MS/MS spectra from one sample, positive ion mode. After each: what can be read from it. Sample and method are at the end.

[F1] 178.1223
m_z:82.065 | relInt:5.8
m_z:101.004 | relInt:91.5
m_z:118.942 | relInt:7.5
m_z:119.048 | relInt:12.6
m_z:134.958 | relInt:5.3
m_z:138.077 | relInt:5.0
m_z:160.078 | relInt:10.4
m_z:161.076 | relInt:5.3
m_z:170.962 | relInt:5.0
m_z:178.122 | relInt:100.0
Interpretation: Ion formula C11H16NO+; adduct and structure open. A better scan would help confirm this. It comes off at 1.7 min.

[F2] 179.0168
m_z:101.004 | relInt:100.0 | assignment:C2H6NaOS+ loss of C2H6OS
m_z:101.997 | relInt:16.5
m_z:113.032 | relInt:17.2
m_z:119.040 | relInt:9.6
m_z:134.951 | relInt:7.9
m_z:148.090 | relInt:12.7
m_z:152.970 | relInt:19.9
m_z:155.008 | relInt:7.2
m_z:162.973 | relInt:8.2
m_z:169.105 | relInt:9.3
Interpretation: Tentative composition C4H12NaO2S2+. A better scan would help confirm this. (p = 0.72). It comes off at 2.1 min.

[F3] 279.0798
m_z:86.007 | relInt:10.5 | assignment:C3H4NS+
m_z:132.011 | relInt:61.7 | assignment:C4H6NO2S+
m_z:134.059 | relInt:15.7
m_z:146.026 | relInt:13.1 | assignment:C5H8NO2S+
m_z:146.061 | relInt:19.6 | assignment:C9H8NO+
m_z:148.076 | relInt:100.0 | assignment:C9H10NO+
m_z:174.078 | relInt:21.1 | assignment:C10H10N2O+•
m_z:190.032 | relInt:40.1 | assignment:C10H8NOS+ loss of C3H7NO2
m_z:192.048 | relInt:21.8 | assignment:C10H10NOS+ loss of C3H5NO2
m_z:279.079 | relInt:76.1 | assignment:C13H15N2O3S+ (precursor)
Interpretation: Tentatively O=C(O)C1CSC(Cc2c[nH]c3ccc(O)cc23)N1 (C13H14N2O3S, [M+H]+). Class: Carboxylic acids and derivatives. (p = 0.66). It comes off at 1.8 min.
Candidates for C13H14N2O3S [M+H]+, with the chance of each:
  0.66 O=C(O)C1CSC(Cc2c[nH]c3ccc(O)cc23)N1
  0.34 not listed

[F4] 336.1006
m_z:143.028 | relInt:23.6 | assignment:C5H7N2OS+
m_z:143.118 | relInt:12.0
m_z:146.060 | relInt:15.8 | assignment:C9H8NO+
m_z:148.075 | relInt:37.2 | assignment:C9H10NO+
m_z:174.080 | relInt:26.5 | assignment:C10H10N2O+•
m_z:189.031 | relInt:70.2 | assignment:C9H5N2O3+
m_z:190.033 | relInt:43.9 | assignment:C10H8NOS+
m_z:229.119 | relInt:14.0
m_z:250.155 | relInt:22.7
m_z:336.100 | relInt:100.0 | assignment:C15H18N3O4S+ (precursor)
Interpretation: C15H18N3O4S+; most likely C15H17N3O4S as [M+H]+. No structure assigned. (p = 0.75). It comes off at 1.9 min.
Candidates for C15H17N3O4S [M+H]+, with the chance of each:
  0.13 O=C(O)CNC(=O)C1CSC(Cc2c[nH]c3ccc(O)cc23)N1 (in silico)
  0.87 not listed

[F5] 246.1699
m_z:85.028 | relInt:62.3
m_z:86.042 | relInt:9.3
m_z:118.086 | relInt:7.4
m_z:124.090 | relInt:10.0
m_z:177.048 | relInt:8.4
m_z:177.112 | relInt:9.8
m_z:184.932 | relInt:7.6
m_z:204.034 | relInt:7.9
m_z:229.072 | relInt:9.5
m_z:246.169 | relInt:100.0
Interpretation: Ion formula C12H24NO4+; adduct and structure open. It comes off at 1.9 min.

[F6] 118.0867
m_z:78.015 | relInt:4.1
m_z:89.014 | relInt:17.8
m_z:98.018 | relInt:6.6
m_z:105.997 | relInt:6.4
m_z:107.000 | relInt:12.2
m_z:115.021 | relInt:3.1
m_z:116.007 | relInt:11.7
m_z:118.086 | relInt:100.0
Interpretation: Tentative composition C5H12NO2+. It comes off at 2.7 min.

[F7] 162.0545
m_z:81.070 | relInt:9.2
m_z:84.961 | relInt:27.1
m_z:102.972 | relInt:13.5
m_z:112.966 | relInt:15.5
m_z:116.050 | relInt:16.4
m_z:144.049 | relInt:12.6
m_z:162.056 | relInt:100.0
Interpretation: C9H8NO2+; most likely C9H7NO2 as [M+H]+. No structure assigned. It comes off at 2.0 min.

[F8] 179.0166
m_z:79.021 | relInt:17.1 | assignment:C2H7OS+ loss of C2H5NaOS
m_z:98.977 | relInt:6.9
m_z:101.003 | relInt:100.0 | assignment:C2H6NaOS+ loss of C2H6OS
m_z:118.919 | relInt:6.9
m_z:119.050 | relInt:7.1
m_z:120.052 | relInt:7.8
m_z:127.005 | relInt:6.2
m_z:132.962 | relInt:5.9
m_z:152.967 | relInt:8.5
m_z:154.957 | relInt:6.4
Interpretation: Tentative composition C4H12NaO2S2+. A better scan would help confirm this. (p = 0.77). It comes off at 1.8 min.

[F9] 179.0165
m_z:91.055 | relInt:9.3
m_z:101.003 | relInt:100.0 | assignment:C2H6NaOS+ loss of C2H6OS
m_z:105.070 | relInt:5.9
m_z:119.047 | relInt:5.9
m_z:122.017 | relInt:3.9
m_z:134.955 | relInt:6.9 | assignment:CH4NaO2S2+ loss of C3H8
m_z:141.960 | relInt:5.2
m_z:150.015 | relInt:10.8
m_z:160.968 | relInt:4.1
m_z:173.037 | relInt:4.8
Interpretation: Tentative composition C4H12NaO2S2+. A better scan would help confirm this. (p = 0.76). It comes off at 1.7 min.

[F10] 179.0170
m_z:85.050 | relInt:8.4
m_z:91.052 | relInt:8.8
m_z:101.003 | relInt:100.0 | assignment:C2H6NaOS+ loss of C2H6OS
m_z:104.055 | relInt:7.4
m_z:111.971 | relInt:14.5
m_z:119.047 | relInt:11.8
m_z:132.001 | relInt:9.8
m_z:134.957 | relInt:30.1
m_z:135.064 | relInt:9.1
m_z:170.947 | relInt:8.1
Interpretation: Tentative composition C4H12NaO2S2+. A better scan would help confirm this. (p = 0.78). It comes off at 1.8 min.

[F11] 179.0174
m_z:101.003 | relInt:100.0 | assignment:C2H6NaOS+ loss of C2H6OS
m_z:101.073 | relInt:4.5
m_z:119.046 | relInt:6.7
m_z:134.951 | relInt:5.5
m_z:135.958 | relInt:7.2
m_z:150.096 | relInt:6.2
m_z:175.961 | relInt:5.7
Interpretation: Tentative composition C4H12NaO2S2+. A better scan would help confirm this. (p = 0.70). It comes off at 2.3 min.

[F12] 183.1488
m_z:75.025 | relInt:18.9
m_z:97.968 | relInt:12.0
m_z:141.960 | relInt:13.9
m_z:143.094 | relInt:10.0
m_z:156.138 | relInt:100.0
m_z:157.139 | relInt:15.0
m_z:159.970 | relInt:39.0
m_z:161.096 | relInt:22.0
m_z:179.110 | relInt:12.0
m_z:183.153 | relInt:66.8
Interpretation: Mass differences fit HCN to 156.138. It comes off at 2.5 min.

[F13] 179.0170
m_z:91.055 | relInt:9.8
m_z:101.003 | relInt:100.0 | assignment:C2H6NaOS+ loss of C2H6OS
m_z:102.999 | relInt:8.2
m_z:118.926 | relInt:5.1
m_z:119.049 | relInt:22.2
m_z:125.060 | relInt:5.9
m_z:137.004 | relInt:6.5
m_z:148.050 | relInt:5.1
m_z:150.011 | relInt:10.8
m_z:153.965 | relInt:6.5
Interpretation: Tentative composition C4H12NaO2S2+. A better scan would help confirm this. (p = 0.75). It comes off at 1.8 min.

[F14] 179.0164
m_z:100.954 | relInt:6.0
m_z:101.003 | relInt:100.0 | assignment:C2H6NaOS+ loss of C2H6OS
m_z:102.007 | relInt:6.2
m_z:102.998 | relInt:6.5
m_z:119.054 | relInt:13.4
m_z:133.061 | relInt:6.0
m_z:134.951 | relInt:8.8
m_z:137.967 | relInt:5.3
m_z:148.085 | relInt:6.0
m_z:150.951 | relInt:5.3
Interpretation: Tentative composition C4H12NaO2S2+. A better scan would help confirm this. (p = 0.78). It comes off at 2.0 min.

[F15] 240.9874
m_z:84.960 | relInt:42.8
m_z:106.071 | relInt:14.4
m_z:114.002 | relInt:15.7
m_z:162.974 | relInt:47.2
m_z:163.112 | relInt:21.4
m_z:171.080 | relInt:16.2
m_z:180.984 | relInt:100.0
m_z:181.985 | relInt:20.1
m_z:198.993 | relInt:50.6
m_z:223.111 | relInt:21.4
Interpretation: Unassigned. It comes off at 2.2 min.

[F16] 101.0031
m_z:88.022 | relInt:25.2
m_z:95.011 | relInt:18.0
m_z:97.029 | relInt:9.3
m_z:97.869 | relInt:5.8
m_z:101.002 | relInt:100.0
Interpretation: Tentative composition C2H6NaOS+. Possibly formed in the source. It comes off at 2.0 min.

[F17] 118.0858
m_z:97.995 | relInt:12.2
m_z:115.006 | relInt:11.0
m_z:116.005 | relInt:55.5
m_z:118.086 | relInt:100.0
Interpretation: Tentative composition C5H12NO2+. It comes off at 2.6 min.

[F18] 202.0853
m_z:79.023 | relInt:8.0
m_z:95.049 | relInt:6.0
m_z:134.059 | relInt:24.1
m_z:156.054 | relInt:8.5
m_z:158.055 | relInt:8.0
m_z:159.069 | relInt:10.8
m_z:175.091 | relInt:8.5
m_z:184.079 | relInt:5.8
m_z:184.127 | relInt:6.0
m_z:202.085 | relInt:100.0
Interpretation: Tentative composition C12H12NO2+. A better scan would help confirm this. It comes off at 2.3 min.

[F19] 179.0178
m_z:101.004 | relInt:100.0 | assignment:C2H6NaOS+ loss of C2H6OS
m_z:119.049 | relInt:8.0
m_z:126.103 | relInt:8.9
m_z:134.955 | relInt:6.4 | assignment:CH4NaO2S2+ loss of C3H8
m_z:138.961 | relInt:7.0
m_z:147.062 | relInt:8.0
m_z:157.007 | relInt:10.5
m_z:158.038 | relInt:15.9
m_z:167.041 | relInt:8.9
m_z:177.013 | relInt:4.8
Interpretation: Tentative composition C4H12NaO2S2+. A better scan would help confirm this. (p = 0.81). It comes off at 2.7 min.

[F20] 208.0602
m_z:125.989 | relInt:8.3
m_z:144.050 | relInt:6.0
m_z:146.997 | relInt:3.5
m_z:162.054 | relInt:100.0 | assignment:C9H8NO2+ loss of CH2O2
m_z:163.060 | relInt:17.3
m_z:166.101 | relInt:4.1
m_z:186.924 | relInt:3.4
m_z:190.052 | relInt:18.2
m_z:194.045 | relInt:3.4
m_z:208.061 | relInt:45.7 | assignment:C10H10NO4+ (precursor)
Interpretation: C10H10NO4+; most likely C10H9NO4 as [M+H]+. No structure assigned. A better scan would help confirm this. (p = 0.85). It comes off at 2.0 min.

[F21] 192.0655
m_z:79.022 | relInt:6.4
m_z:116.005 | relInt:6.9
m_z:135.048 | relInt:11.9
m_z:135.984 | relInt:7.4
m_z:146.060 | relInt:100.0 | assignment:C9H8NO+ loss of CH2O2
m_z:147.061 | relInt:10.5
m_z:148.075 | relInt:6.7 | assignment:C9H10NO+ loss of CO2
m_z:174.054 | relInt:66.9 | assignment:C10H8NO2+ loss of H2O
m_z:175.056 | relInt:18.8
m_z:192.066 | relInt:57.4 | assignment:C10H10NO3+ (precursor)
Interpretation: C10H10NO3+; most likely C10H9NO3 as [M+H]+. No structure assigned. A better scan would help confirm this. (p = 0.93). It comes off at 2.1 min.
Candidates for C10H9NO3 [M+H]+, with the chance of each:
  0.35 (2-oxo-2,3-dihydro-1H-indol-3-yl)acetic acid, O=C(O)CC1C(O)=Nc2ccccc21
  0.65 not listed

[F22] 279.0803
m_z:132.013 | relInt:54.9
m_z:133.055 | relInt:12.0
m_z:146.024 | relInt:11.0
m_z:146.057 | relInt:12.2
m_z:148.075 | relInt:100.0 | assignment:C9H10NO+
m_z:150.059 | relInt:18.8
m_z:174.081 | relInt:29.1
m_z:190.032 | relInt:33.3 | assignment:C10H8NOS+ loss of C3H7NO2
m_z:215.040 | relInt:11.3 | assignment:C12H9NOS+•
m_z:279.081 | relInt:52.3 | assignment:C13H15N2O3S+ (precursor)
Interpretation: Tentatively O=C(O)C1CSC(Cc2c[nH]c3ccc(O)cc23)N1 (C13H14N2O3S, [M+H]+). (p = 0.53). It comes off at 1.8 min.
Candidates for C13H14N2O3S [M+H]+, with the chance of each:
  0.53 O=C(O)C1CSC(Cc2c[nH]c3ccc(O)cc23)N1
  0.47 not listed

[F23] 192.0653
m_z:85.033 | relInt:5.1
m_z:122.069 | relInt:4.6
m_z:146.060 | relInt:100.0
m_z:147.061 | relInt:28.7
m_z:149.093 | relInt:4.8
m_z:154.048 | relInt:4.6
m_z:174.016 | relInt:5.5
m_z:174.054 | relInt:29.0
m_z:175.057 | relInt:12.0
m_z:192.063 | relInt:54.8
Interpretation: Mass differences fit H2O to 174.054, CH2O2 to 146.060. Tentative formulas, best first: C10H10NO3+ (score 0.93, explains 31%). Top candidate: [M+H]+ of C10H9NO3. If C10H10NO3+: fragments: 174.054 C10H8NO2+, 146.060 C9H8NO+. It comes off at 2.1 min.

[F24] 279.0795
m_z:86.005 | relInt:11.9 | assignment:C3H4NS+
m_z:132.012 | relInt:50.6 | assignment:C4H6NO2S+
m_z:134.059 | relInt:12.4 | assignment:C8H8NO+
m_z:148.076 | relInt:100.0 | assignment:C9H10NO+
m_z:149.022 | relInt:11.0 | assignment:C8H5O3+
m_z:149.079 | relInt:9.6
m_z:174.078 | relInt:11.8 | assignment:C10H10N2O+•
m_z:190.033 | relInt:47.4 | assignment:C10H8NOS+ loss of C3H7NO2
m_z:192.049 | relInt:18.6 | assignment:C10H10NOS+ loss of C3H5NO2
m_z:279.082 | relInt:59.6 | assignment:C13H15N2O3S+ (precursor)
Interpretation: Tentatively O=C(O)C1CSC(Cc2c[nH]c3ccc(O)cc23)N1 (C13H14N2O3S, [M+H]+). Class: Carboxylic acids and derivatives. (p = 0.64). It comes off at 1.8 min.
Candidates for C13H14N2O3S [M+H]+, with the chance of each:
  0.64 O=C(O)C1CSC(Cc2c[nH]c3ccc(O)cc23)N1
  0.36 not listed

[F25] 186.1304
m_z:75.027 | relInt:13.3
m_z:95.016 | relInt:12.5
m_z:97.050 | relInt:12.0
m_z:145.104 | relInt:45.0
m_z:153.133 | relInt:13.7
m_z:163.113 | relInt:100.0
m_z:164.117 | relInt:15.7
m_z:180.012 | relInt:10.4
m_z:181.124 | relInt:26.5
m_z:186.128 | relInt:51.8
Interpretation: No annotation. It comes off at 2.6 min.

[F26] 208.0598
m_z:118.080 | relInt:2.6
m_z:130.989 | relInt:2.2
m_z:144.045 | relInt:5.8 | assignment:C9H6NO+ loss of CH2O2 + H2O
m_z:162.055 | relInt:100.0 | assignment:C9H8NO2+ loss of CH2O2
m_z:163.059 | relInt:4.7
m_z:184.964 | relInt:2.8
m_z:190.047 | relInt:15.6
m_z:208.062 | relInt:33.7 | assignment:C10H10NO4+ (precursor)
Interpretation: C10H10NO4+; most likely C10H9NO4 as [M+H]+. No structure assigned. A better scan would help confirm this. (p = 0.85). It comes off at 1.9 min.

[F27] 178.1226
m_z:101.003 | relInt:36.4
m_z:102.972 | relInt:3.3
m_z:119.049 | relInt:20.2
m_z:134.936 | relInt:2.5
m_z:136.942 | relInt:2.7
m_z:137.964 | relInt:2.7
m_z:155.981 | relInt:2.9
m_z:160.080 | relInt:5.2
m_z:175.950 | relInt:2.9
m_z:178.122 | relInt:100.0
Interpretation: Tentative composition C11H16NO+. A better scan would help confirm this. It comes off at 1.7 min.

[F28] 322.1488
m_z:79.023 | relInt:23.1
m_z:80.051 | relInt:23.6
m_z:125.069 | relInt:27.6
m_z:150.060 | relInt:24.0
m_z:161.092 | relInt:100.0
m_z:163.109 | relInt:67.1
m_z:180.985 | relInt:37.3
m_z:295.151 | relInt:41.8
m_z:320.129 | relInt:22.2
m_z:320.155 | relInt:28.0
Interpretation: Low-mass fragments fit 80.051 C5H6N+. It comes off at 2.1 min.

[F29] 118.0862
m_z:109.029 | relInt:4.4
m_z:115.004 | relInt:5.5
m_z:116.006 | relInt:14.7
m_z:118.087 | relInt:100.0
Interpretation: Ion formula C5H12NO2+; adduct and structure open. It comes off at 2.5 min.

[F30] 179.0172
m_z:79.021 | relInt:5.6 | assignment:C2H7OS+ loss of C2H5NaOS
m_z:89.059 | relInt:6.9 | assignment:C4H9O2+ loss of H3NaS2
m_z:98.976 | relInt:8.2
m_z:101.003 | relInt:100.0 | assignment:C2H6NaOS+ loss of C2H6OS
m_z:119.013 | relInt:8.2
m_z:119.045 | relInt:8.9
m_z:134.951 | relInt:7.9
m_z:150.973 | relInt:8.2
m_z:151.078 | relInt:6.9
m_z:153.968 | relInt:7.9
Interpretation: Tentative composition C4H12NaO2S2+. A better scan would help confirm this. (p = 0.78). It comes off at 2.1 min.

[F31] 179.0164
m_z:101.003 | relInt:100.0 | assignment:C2H6NaOS+ loss of C2H6OS
m_z:119.011 | relInt:4.3
m_z:119.047 | relInt:5.4
m_z:133.911 | relInt:6.1
m_z:141.937 | relInt:5.4
m_z:150.014 | relInt:4.3
m_z:152.964 | relInt:5.7
m_z:156.064 | relInt:6.6
m_z:161.090 | relInt:6.1
m_z:179.019 | relInt:8.1 | assignment:C4H12NaO2S2+ (precursor)
Interpretation: Tentative composition C4H12NaO2S2+. A better scan would help confirm this. (p = 0.65). It comes off at 2.3 min.

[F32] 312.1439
m_z:81.070 | relInt:12.8 | assignment:C6H9+
m_z:134.094 | relInt:16.3
m_z:145.072 | relInt:27.1
m_z:176.074 | relInt:13.9
m_z:248.136 | relInt:16.0
m_z:273.102 | relInt:16.7
m_z:274.095 | relInt:14.9
m_z:276.124 | relInt:33.0 | assignment:C15H18NO4+ loss of 2 H2O
m_z:294.132 | relInt:100.0 | assignment:C15H20NO5+ loss of H2O
m_z:312.148 | relInt:20.1
Interpretation: C15H22NO6+; most likely C15H21NO6 as [M+H]+. No structure assigned. (p = 0.71). It comes off at 1.8 min.

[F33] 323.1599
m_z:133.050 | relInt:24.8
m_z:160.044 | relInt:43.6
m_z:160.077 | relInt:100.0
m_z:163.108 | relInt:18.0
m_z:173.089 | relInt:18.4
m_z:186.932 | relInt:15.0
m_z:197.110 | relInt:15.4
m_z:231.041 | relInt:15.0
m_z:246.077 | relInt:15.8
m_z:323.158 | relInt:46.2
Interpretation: Tentative composition C16H23N2O5+. It comes off at 1.7 min.

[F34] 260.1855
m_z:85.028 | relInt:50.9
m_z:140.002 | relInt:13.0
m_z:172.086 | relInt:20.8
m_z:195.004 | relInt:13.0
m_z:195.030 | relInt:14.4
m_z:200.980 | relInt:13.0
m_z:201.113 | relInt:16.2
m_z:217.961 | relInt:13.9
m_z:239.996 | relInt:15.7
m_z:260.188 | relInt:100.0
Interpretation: Tentative composition C13H26NO4+. It comes off at 2.2 min.

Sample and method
Species: Mus musculus
Instrument: maXis
Preparation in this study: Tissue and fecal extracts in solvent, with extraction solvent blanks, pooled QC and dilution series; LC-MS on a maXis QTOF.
Project: CalTech murine model autism study
